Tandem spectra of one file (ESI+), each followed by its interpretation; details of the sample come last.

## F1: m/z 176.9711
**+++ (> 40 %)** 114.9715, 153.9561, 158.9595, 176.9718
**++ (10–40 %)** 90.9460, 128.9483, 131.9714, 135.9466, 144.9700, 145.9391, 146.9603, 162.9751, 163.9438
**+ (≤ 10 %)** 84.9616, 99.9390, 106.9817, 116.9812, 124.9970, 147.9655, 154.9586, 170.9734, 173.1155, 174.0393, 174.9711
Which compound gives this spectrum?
Likely inorganic or metal-containing ion. tR 12.9 min.

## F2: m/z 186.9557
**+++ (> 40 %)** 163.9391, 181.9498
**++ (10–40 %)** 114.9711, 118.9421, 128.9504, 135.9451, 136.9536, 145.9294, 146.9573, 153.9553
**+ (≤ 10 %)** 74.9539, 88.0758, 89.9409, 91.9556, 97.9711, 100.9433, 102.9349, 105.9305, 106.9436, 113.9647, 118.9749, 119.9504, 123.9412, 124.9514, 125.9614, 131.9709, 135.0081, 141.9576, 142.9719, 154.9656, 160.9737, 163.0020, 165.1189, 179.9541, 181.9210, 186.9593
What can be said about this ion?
Likely inorganic or metal-containing ion. tR 12.9 min.

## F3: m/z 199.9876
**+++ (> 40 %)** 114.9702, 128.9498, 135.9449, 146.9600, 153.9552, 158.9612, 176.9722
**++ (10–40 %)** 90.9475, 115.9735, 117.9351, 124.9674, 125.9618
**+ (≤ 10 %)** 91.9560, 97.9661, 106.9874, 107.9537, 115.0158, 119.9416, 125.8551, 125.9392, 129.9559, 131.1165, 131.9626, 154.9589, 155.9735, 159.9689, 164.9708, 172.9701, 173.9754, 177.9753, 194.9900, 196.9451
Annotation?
Likely inorganic or metal-containing ion. tR 12.9 min.

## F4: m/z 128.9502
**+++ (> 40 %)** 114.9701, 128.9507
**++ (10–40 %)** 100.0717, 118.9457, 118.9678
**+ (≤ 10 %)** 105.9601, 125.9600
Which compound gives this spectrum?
Best ion formula, uncertain: C2H3Cl2O2+. A better scan would help confirm this. Much of the strong signal is not assigned to this ion. tR 12.9 min.

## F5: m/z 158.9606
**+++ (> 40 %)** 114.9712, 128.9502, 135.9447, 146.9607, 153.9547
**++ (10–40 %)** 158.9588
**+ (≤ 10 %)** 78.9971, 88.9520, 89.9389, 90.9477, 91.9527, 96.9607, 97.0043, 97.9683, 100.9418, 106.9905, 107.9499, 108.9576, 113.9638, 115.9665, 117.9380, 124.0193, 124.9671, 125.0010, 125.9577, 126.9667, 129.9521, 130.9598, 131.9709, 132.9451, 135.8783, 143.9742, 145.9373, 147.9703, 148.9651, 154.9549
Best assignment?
Likely inorganic or metal-containing ion. tR 13.0 min.

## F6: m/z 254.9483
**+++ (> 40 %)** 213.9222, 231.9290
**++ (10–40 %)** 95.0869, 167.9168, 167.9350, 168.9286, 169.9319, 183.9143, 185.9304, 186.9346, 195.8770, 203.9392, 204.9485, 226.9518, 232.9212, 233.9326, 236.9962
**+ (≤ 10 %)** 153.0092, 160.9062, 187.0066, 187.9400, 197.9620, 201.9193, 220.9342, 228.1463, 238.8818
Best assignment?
Likely inorganic or metal-containing ion. tR 12.9 min.

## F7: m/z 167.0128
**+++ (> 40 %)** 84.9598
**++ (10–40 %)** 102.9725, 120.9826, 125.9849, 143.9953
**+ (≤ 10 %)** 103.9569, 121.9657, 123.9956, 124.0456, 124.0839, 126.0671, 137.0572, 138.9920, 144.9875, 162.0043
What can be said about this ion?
Likely inorganic or metal-containing ion. tR 12.8 min.

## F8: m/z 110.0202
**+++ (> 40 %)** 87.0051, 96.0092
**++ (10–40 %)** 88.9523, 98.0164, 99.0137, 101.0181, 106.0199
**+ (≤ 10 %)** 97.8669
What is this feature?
Probably not a sample metabolite as such: magnesium adduct ion, MgC2H4N3O+. A better scan would help confirm this. tR 13.0 min.

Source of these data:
Species: Homo sapiens
Mass spectrometer: maXis
Study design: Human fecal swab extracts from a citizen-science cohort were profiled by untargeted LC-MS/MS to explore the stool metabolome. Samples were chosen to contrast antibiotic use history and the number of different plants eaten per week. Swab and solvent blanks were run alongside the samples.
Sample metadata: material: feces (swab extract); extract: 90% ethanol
Dataset: AMG 500 09202016
Repository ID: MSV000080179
